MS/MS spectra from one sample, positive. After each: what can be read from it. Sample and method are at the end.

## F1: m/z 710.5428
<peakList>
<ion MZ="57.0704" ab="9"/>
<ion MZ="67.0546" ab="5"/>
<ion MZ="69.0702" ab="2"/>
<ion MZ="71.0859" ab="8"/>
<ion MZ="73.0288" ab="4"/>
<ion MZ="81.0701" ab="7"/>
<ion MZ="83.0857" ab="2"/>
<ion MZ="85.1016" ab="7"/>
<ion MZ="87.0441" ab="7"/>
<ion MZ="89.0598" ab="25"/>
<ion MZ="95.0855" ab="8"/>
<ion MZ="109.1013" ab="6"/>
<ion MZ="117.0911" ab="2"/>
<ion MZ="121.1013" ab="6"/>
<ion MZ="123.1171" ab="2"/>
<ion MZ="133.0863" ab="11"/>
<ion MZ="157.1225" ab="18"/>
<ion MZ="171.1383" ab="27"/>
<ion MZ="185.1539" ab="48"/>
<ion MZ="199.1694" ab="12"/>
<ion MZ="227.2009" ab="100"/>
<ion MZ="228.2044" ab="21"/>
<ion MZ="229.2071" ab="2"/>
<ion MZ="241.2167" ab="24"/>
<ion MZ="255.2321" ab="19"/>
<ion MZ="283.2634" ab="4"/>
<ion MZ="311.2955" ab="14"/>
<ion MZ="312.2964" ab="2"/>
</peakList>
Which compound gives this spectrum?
Small ions: 171.1383 C10H19O2+, 157.1225 C9H17O2+, 121.1013 C9H13+, 109.1013 C8H13+, 95.0855 C7H11+, 89.0598 C4H9O2+, 87.0441 C4H7O2+, 85.1016 C6H13+, 81.0701 C6H9+, 71.0859 C5H11+, 67.0546 C5H7+, 57.0704 C4H9+. Commonly read as 89.0598 (polyethylene glycol unit), though other structures fit. Elutes at 547 s.

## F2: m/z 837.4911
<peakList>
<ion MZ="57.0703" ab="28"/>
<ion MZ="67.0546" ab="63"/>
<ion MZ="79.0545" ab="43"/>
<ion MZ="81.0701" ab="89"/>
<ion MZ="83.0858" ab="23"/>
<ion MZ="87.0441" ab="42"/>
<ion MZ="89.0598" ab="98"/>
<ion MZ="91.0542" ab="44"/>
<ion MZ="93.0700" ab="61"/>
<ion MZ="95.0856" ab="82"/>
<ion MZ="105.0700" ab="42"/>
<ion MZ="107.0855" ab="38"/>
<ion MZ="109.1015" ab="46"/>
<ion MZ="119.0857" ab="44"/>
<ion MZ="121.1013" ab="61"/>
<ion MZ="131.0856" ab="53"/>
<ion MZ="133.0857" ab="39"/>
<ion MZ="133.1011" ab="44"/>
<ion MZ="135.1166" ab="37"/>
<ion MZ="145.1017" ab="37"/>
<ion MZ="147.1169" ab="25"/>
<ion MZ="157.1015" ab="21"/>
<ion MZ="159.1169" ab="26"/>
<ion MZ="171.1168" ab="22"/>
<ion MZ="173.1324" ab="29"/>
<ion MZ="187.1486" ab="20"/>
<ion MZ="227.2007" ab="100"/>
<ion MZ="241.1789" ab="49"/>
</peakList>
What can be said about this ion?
Small ions: 173.1324 C13H17+, 171.1168 C13H15+, 159.1169 C12H15+, 157.1015 C12H13+, 147.1169 C11H15+, 145.1017 C11H13+, 135.1166 C10H15+, 131.0856 C10H11+, 121.1013 C9H13+, 119.0857 C9H11+, 109.1015 C8H13+, 107.0855 C8H11+, 105.0700 C8H9+, 95.0856 C7H11+, 93.0700 C7H9+, 91.0542 C7H7+, 89.0598 C4H9O2+, 87.0441 C4H7O2+, 83.0858 C6H11+, 81.0701 C6H9+, 79.0545 C6H7+, 67.0546 C5H7+, 57.0703 C4H9+. Commonly read as 91.0542 (benzyl or tropylium), 89.0598 (polyethylene glycol unit), though other structures fit. Elutes at 512 s.

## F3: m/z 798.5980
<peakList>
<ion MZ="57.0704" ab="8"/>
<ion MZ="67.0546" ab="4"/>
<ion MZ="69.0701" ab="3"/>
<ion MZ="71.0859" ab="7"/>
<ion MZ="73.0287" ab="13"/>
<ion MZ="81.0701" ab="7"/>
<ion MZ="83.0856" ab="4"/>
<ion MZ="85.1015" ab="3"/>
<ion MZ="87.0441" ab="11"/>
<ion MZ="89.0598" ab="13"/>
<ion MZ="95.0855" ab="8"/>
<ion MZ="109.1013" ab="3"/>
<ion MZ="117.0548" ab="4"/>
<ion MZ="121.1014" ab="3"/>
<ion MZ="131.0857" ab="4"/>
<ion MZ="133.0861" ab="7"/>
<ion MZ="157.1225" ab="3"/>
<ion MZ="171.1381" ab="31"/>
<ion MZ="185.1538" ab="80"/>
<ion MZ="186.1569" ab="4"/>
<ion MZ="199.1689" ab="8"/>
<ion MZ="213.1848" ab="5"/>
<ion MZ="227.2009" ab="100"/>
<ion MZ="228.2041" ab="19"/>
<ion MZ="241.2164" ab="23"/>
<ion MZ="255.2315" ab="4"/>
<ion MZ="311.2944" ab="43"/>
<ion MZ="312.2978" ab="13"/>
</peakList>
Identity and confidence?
Small ions: 171.1381 C10H19O2+, 95.0855 C7H11+, 89.0598 C4H9O2+, 87.0441 C4H7O2+, 81.0701 C6H9+, 73.0287 C3H5O2+, 71.0859 C5H11+, 57.0704 C4H9+. Elutes at 541 s.

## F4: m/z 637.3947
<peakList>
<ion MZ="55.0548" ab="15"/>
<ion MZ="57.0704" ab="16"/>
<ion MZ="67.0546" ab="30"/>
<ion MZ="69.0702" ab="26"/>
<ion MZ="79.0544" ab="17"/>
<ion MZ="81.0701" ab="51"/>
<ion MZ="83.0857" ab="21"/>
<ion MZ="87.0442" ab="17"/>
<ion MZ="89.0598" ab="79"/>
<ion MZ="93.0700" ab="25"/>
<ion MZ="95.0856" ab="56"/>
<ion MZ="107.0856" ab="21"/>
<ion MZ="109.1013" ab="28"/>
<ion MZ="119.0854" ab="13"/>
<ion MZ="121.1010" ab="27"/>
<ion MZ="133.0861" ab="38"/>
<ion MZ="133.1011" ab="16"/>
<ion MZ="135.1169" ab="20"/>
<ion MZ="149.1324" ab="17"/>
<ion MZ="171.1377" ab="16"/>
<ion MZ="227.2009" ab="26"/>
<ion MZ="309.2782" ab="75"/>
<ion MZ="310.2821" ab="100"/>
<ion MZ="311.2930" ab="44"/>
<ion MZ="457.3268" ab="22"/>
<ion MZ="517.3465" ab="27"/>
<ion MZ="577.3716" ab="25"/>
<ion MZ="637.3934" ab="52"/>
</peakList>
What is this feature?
Small ions: 149.1324 C11H17+, 135.1169 C10H15+, 121.1010 C9H13+, 119.0854 C9H11+, 109.1013 C8H13+, 107.0856 C8H11+, 95.0856 C7H11+, 93.0700 C7H9+, 89.0598 C4H9O2+, 87.0442 C4H7O2+, 83.0857 C6H11+, 81.0701 C6H9+, 79.0544 C6H7+, 69.0702 C5H9+, 67.0546 C5H7+, 57.0704 C4H9+, 55.0548 C4H7+. Commonly read as 89.0598 (polyethylene glycol unit), though other structures fit. Elutes at 503 s.

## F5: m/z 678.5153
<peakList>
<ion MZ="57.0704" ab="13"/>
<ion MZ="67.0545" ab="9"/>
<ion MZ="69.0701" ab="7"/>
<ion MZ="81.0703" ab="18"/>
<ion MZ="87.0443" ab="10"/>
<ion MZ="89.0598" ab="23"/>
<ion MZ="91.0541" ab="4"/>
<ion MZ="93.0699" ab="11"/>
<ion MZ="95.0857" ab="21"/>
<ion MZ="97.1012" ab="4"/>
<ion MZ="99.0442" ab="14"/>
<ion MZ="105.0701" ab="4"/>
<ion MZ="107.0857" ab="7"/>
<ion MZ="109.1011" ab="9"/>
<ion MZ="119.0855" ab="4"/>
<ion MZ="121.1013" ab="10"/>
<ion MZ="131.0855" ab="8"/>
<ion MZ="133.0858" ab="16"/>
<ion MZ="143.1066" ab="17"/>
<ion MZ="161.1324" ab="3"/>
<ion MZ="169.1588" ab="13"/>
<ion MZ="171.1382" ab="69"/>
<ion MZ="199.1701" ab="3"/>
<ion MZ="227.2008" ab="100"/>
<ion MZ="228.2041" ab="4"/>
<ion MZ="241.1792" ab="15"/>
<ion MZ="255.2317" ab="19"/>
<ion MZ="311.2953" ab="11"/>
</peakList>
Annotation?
Tentative formulas, best first: C36H72NO10+ 0.77. Top candidate: [M+NH4]+ of C36H68O10. If C36H72NO10+: fragments: 311.2953 C20H39O2+, 255.2317 C16H31O2+, 241.1792 C14H25O3+, 227.2008 C14H27O2+, 171.1382 C10H19O2+, 169.1588 C11H21O+, 143.1066 C8H15O2+, 131.0855 C10H11+, 121.1013 C9H13+, 109.1011 C8H13+, 107.0857 C8H11+, 105.0701 C8H9+, 99.0442 C5H7O2+, 95.0857 C7H11+, 93.0699 C7H9+, 87.0443 C4H7O2+, 81.0703 C6H9+, 69.0701 C5H9+, 67.0545 C5H7+, 57.0704 C4H9+. Elutes at 537 s.

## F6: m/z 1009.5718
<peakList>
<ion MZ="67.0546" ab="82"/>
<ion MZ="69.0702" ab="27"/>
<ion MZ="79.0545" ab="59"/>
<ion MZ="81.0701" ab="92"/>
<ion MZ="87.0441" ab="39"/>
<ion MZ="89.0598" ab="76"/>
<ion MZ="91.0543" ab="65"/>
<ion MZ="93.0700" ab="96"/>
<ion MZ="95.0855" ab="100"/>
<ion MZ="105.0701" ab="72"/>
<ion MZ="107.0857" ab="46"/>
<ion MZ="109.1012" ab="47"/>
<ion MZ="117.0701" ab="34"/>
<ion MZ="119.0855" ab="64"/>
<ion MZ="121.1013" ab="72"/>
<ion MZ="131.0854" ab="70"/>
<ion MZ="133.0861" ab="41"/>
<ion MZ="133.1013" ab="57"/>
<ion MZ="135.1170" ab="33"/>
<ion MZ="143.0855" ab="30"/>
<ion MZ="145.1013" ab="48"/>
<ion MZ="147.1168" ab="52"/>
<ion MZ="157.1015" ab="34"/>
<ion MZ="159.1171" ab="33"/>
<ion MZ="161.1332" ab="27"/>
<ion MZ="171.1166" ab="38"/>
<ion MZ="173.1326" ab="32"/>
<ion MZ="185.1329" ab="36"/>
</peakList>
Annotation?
Small ions: 173.1326 C13H17+, 171.1166 C13H15+, 161.1332 C12H17+, 159.1171 C12H15+, 157.1015 C12H13+, 147.1168 C11H15+, 145.1013 C11H13+, 143.0855 C11H11+, 135.1170 C10H15+, 131.0854 C10H11+, 121.1013 C9H13+, 119.0855 C9H11+, 117.0701 C9H9+, 109.1012 C8H13+, 107.0857 C8H11+, 105.0701 C8H9+, 95.0855 C7H11+, 93.0700 C7H9+, 91.0543 C7H7+, 89.0598 C4H9O2+, 87.0441 C4H7O2+, 81.0701 C6H9+, 79.0545 C6H7+, 69.0702 C5H9+, 67.0546 C5H7+. Commonly read as 91.0543 (benzyl or tropylium), 89.0598 (polyethylene glycol unit), though other structures fit. Elutes at 508 s.

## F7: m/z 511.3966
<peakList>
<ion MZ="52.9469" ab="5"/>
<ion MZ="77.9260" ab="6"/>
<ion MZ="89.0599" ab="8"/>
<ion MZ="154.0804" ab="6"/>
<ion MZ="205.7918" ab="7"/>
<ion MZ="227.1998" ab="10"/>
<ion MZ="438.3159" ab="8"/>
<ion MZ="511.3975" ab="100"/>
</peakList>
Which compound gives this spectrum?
Best ion formula, uncertain: C28H56NaO6+. Elutes at 565 s.

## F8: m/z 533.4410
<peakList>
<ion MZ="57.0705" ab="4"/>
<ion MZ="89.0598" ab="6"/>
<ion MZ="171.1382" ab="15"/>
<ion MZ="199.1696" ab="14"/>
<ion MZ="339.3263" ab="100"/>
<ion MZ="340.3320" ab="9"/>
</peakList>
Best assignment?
Ion C30H61O7+, likely [M+H]+ of C30H60O7; structure open. Confidence 0.80. Elutes at 562 s.
Structure candidates for C30H60O7 [M+H]+, most likely first: 0.22 CCCCCCCCCCCCCCCCCCCC(=O)OCCOCCOCCOCCOCCO (in silico); 0.78 other
Peaks: m/z 57.0705 C4H9+; m/z 171.1382 C10H19O2+; m/z 199.1696 C12H23O2+; m/z 339.3263 C22H43O2+

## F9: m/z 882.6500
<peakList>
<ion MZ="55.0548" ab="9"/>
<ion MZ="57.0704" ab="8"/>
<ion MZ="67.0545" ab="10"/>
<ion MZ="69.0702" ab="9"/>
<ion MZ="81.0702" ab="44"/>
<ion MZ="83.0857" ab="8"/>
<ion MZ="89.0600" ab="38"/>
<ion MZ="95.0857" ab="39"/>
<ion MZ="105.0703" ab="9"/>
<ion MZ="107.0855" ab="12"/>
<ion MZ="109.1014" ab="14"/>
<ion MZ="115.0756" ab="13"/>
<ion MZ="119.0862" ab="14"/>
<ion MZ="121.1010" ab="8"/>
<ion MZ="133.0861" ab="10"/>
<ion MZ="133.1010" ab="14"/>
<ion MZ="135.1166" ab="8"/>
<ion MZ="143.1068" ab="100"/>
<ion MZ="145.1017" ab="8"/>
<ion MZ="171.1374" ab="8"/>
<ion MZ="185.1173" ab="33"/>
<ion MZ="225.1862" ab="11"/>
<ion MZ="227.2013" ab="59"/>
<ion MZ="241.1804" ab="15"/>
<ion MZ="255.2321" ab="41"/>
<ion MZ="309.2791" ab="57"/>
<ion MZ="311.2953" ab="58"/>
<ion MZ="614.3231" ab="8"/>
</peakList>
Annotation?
Best ion formula, uncertain: C46H92NO14+. Another ion of the same compound would help confirm this. Confidence 0.71. Elutes at 559 s.
Peaks: m/z 55.0548 C4H7+; m/z 57.0704 C4H9+; m/z 67.0545 C5H7+; m/z 69.0702 C5H9+; m/z 81.0702 C6H9+; m/z 83.0857 C6H11+; m/z 89.0600 C4H9O2+; m/z 95.0857 C7H11+; m/z 105.0703 C8H9+; m/z 107.0855 C8H11+; m/z 109.1014 C8H13+; m/z 115.0756 C6H11O2+; m/z 119.0862 C9H11+; m/z 121.1010 C9H13+; m/z 135.1166 C10H15+; m/z 143.1068 C8H15O2+; m/z 145.1017 C11H13+; m/z 171.1374 C10H19O2+; m/z 185.1173 C10H17O3+; m/z 227.2013 C14H27O2+; m/z 241.1804 C14H25O3+; m/z 255.2321 C16H31O2+; m/z 309.2791 C20H37O2+; m/z 311.2953 C20H39O2+

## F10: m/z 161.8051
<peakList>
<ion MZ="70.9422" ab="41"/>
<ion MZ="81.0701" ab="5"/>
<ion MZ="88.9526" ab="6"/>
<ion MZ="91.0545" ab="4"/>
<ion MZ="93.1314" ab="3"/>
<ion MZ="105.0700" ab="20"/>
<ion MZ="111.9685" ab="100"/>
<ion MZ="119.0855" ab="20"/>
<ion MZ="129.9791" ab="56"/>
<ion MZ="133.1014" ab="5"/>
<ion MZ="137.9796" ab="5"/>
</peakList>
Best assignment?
Reads as inorganic or metal-containing ion. Confidence 0.65. Elutes at 533 s.

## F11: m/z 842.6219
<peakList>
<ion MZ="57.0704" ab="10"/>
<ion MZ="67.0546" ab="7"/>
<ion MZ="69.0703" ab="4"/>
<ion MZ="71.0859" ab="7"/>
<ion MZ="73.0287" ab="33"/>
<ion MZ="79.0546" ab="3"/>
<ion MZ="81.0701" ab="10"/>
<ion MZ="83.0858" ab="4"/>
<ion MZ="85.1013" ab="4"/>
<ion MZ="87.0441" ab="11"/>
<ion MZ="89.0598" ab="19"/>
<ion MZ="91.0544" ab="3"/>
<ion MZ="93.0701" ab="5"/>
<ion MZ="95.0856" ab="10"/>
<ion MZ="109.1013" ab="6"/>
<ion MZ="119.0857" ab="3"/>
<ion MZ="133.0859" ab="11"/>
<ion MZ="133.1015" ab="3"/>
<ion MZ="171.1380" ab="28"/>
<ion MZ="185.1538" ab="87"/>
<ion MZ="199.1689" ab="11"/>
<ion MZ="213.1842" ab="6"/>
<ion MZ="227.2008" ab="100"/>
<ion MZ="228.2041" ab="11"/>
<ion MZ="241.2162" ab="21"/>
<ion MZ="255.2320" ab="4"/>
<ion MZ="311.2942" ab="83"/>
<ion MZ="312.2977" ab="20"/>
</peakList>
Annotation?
Small ions: 171.1380 C10H19O2+, 109.1013 C8H13+, 95.0856 C7H11+, 89.0598 C4H9O2+, 87.0441 C4H7O2+, 81.0701 C6H9+, 73.0287 C3H5O2+, 71.0859 C5H11+, 67.0546 C5H7+, 57.0704 C4H9+. Commonly read as 89.0598 (polyethylene glycol unit), though other structures fit. Elutes at 539 s.

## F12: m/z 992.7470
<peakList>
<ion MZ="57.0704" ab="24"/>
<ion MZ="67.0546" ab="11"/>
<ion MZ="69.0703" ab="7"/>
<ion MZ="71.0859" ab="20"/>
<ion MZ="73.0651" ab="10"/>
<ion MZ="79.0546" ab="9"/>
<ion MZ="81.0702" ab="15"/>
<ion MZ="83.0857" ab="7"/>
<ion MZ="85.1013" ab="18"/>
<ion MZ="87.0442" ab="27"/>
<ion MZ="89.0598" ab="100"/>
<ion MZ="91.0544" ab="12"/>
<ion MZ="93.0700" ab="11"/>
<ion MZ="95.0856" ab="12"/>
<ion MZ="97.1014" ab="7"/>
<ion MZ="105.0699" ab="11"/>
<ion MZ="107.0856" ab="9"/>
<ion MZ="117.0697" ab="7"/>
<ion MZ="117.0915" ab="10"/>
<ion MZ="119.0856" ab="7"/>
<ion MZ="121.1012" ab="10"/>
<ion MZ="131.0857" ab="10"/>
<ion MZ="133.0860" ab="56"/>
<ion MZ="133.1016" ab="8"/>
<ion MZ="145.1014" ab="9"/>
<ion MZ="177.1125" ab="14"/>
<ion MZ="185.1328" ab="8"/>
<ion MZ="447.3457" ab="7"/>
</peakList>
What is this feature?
[M+NH4]+ of C50H102O17; a weak lead is CCCCCCCCCCCCCCCCCCOCCOCCOCCOCCOCCOCCOCCOCCOCCOCCOCCOCCOCCOCCOCCOCCO or something close to it. Confidence 0.60. Elutes at 540 s.
Structure candidates for C50H102O17 [M+NH4]+, most likely first: 0.60 CCCCCCCCCCCCCCCCCCOCCOCCOCCOCCOCCOCCOCCOCCOCCOCCOCCOCCOCCOCCOCCOCCO; 0.40 other
Peaks: m/z 57.0704 C4H9+; m/z 67.0546 C5H7+; m/z 69.0703 C5H9+; m/z 71.0859 C5H11+; m/z 73.0651 C4H9O+; m/z 79.0546 C6H7+; m/z 81.0702 C6H9+; m/z 83.0857 C6H11+; m/z 85.1013 C6H13+; m/z 87.0442 C4H7O2+; m/z 89.0598 C4H9O2+; m/z 91.0544 C7H7+; m/z 93.0700 C7H9+; m/z 95.0856 C7H11+; m/z 97.1014 C7H13+; m/z 105.0699 C8H9+; m/z 107.0856 C8H11+; m/z 117.0697 C9H9+; m/z 117.0915 C6H13O2+; m/z 119.0856 C9H11+; m/z 121.1012 C9H13+; m/z 131.0857 C10H11+; m/z 145.1014 C11H13+; m/z 177.1125 C8H17O4+; m/z 185.1328 C14H17+; m/z 447.3457 C28H47O4+

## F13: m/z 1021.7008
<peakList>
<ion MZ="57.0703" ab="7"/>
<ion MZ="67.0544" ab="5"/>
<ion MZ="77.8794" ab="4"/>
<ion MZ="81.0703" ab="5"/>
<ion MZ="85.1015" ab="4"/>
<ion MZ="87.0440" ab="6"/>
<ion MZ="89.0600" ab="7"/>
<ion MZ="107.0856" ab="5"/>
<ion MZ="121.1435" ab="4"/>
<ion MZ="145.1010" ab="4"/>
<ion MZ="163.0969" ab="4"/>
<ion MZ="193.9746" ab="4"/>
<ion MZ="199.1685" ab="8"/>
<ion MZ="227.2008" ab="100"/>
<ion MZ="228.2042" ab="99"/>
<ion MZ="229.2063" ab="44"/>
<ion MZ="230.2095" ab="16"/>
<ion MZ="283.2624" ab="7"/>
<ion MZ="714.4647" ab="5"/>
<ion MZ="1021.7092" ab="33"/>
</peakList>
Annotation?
Small ions: 89.0600 C4H9O2+, 87.0440 C4H7O2+, 81.0703 C6H9+, 57.0703 C4H9+. Elutes at 567 s.

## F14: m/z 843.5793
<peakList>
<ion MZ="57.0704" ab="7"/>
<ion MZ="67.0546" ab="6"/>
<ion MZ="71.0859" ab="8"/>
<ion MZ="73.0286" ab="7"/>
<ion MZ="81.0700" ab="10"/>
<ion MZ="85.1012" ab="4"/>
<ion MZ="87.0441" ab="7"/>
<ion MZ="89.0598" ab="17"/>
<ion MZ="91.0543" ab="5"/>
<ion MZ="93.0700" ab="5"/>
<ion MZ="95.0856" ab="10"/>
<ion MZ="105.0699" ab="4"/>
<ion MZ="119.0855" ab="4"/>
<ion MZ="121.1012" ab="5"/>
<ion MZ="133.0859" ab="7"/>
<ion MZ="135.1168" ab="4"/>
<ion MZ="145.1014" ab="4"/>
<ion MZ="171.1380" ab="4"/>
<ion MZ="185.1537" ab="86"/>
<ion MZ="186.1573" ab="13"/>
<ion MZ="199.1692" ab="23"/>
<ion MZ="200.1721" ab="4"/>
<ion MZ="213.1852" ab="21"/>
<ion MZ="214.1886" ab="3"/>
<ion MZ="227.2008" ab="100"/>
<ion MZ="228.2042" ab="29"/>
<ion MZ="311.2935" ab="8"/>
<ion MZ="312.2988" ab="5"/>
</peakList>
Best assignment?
Small ions: 95.0856 C7H11+, 89.0598 C4H9O2+, 87.0441 C4H7O2+, 81.0700 C6H9+, 73.0286 C3H5O2+, 71.0859 C5H11+, 67.0546 C5H7+, 57.0704 C4H9+. Commonly read as 89.0598 (polyethylene glycol unit), though other structures fit. Elutes at 537 s.

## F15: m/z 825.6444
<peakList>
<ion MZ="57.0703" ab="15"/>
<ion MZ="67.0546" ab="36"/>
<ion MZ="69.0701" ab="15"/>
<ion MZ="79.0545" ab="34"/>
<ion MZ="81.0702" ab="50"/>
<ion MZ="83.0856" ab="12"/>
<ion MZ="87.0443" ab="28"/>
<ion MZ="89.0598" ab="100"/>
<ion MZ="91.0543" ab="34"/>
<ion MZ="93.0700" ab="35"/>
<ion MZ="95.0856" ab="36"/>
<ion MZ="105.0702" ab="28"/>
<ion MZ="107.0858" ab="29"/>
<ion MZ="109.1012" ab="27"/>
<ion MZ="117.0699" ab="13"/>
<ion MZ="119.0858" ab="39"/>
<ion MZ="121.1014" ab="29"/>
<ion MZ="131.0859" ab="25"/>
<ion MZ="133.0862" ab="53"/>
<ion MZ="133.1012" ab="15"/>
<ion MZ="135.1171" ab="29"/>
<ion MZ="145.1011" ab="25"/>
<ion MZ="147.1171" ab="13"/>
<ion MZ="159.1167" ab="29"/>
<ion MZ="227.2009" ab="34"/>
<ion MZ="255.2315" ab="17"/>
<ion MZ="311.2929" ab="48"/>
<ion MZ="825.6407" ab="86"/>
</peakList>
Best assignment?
Small ions: 159.1167 C12H15+, 147.1171 C11H15+, 145.1011 C11H13+, 135.1171 C10H15+, 131.0859 C10H11+, 121.1014 C9H13+, 119.0858 C9H11+, 117.0699 C9H9+, 109.1012 C8H13+, 107.0858 C8H11+, 105.0702 C8H9+, 95.0856 C7H11+, 93.0700 C7H9+, 91.0543 C7H7+, 89.0598 C4H9O2+, 87.0443 C4H7O2+, 83.0856 C6H11+, 81.0702 C6H9+, 79.0545 C6H7+, 69.0701 C5H9+, 67.0546 C5H7+, 57.0703 C4H9+. Commonly read as 91.0543 (benzyl or tropylium), 89.0598 (polyethylene glycol unit), though other structures fit. Elutes at 534 s.

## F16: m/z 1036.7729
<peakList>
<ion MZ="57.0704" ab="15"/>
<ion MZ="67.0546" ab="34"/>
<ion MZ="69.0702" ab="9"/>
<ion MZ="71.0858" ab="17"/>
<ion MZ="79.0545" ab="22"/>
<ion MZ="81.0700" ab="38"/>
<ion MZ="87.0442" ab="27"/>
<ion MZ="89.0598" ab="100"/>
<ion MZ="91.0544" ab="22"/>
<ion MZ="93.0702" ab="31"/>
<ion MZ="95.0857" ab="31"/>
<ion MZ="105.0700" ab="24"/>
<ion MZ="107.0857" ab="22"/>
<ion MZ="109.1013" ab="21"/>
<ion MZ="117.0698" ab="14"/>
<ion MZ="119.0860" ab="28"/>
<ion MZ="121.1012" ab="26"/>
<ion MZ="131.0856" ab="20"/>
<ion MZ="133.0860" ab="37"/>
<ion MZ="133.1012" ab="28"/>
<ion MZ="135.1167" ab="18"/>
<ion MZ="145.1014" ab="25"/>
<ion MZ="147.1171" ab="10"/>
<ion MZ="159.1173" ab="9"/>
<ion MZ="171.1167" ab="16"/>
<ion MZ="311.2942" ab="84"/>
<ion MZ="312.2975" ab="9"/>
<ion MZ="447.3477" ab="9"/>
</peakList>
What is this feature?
Small ions: 171.1167 C13H15+, 159.1173 C12H15+, 147.1171 C11H15+, 145.1014 C11H13+, 135.1167 C10H15+, 131.0856 C10H11+, 121.1012 C9H13+, 119.0860 C9H11+, 117.0698 C9H9+, 109.1013 C8H13+, 107.0857 C8H11+, 105.0700 C8H9+, 95.0857 C7H11+, 93.0702 C7H9+, 91.0544 C7H7+, 89.0598 C4H9O2+, 87.0442 C4H7O2+, 81.0700 C6H9+, 79.0545 C6H7+, 71.0858 C5H11+, 69.0702 C5H9+, 67.0546 C5H7+, 57.0704 C4H9+. Commonly read as 91.0544 (benzyl or tropylium), 89.0598 (polyethylene glycol unit), though other structures fit. Elutes at 539 s.

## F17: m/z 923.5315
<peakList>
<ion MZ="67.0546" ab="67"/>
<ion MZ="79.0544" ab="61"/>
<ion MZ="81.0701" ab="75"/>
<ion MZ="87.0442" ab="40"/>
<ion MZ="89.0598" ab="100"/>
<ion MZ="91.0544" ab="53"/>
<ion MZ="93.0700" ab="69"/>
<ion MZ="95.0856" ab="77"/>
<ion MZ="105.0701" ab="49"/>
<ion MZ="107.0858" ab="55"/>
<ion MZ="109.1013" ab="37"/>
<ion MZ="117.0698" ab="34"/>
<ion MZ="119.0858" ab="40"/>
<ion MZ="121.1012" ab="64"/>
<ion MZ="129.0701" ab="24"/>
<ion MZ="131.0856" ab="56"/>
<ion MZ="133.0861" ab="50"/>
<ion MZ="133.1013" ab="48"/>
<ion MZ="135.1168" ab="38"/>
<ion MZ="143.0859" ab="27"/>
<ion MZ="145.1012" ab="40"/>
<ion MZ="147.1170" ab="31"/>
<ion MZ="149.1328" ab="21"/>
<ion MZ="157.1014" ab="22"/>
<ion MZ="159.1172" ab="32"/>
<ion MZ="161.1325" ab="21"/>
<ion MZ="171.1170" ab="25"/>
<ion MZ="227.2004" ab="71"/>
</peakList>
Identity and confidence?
Small ions: 171.1170 C13H15+, 161.1325 C12H17+, 159.1172 C12H15+, 157.1014 C12H13+, 149.1328 C11H17+, 147.1170 C11H15+, 145.1012 C11H13+, 143.0859 C11H11+, 135.1168 C10H15+, 131.0856 C10H11+, 129.0701 C10H9+, 121.1012 C9H13+, 119.0858 C9H11+, 117.0698 C9H9+, 109.1013 C8H13+, 107.0858 C8H11+, 105.0701 C8H9+, 95.0856 C7H11+, 93.0700 C7H9+, 91.0544 C7H7+, 89.0598 C4H9O2+, 87.0442 C4H7O2+, 81.0701 C6H9+, 79.0544 C6H7+, 67.0546 C5H7+. Commonly read as 91.0544 (benzyl or tropylium), 89.0598 (polyethylene glycol unit), though other structures fit. Elutes at 508 s.

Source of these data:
Species: Homo sapiens
Instrument: Q Exactive
Run details: swab type: S1; method: C18 RP-UHPLC Q Exactive positive; material: feces; extract: 90% methanol
Data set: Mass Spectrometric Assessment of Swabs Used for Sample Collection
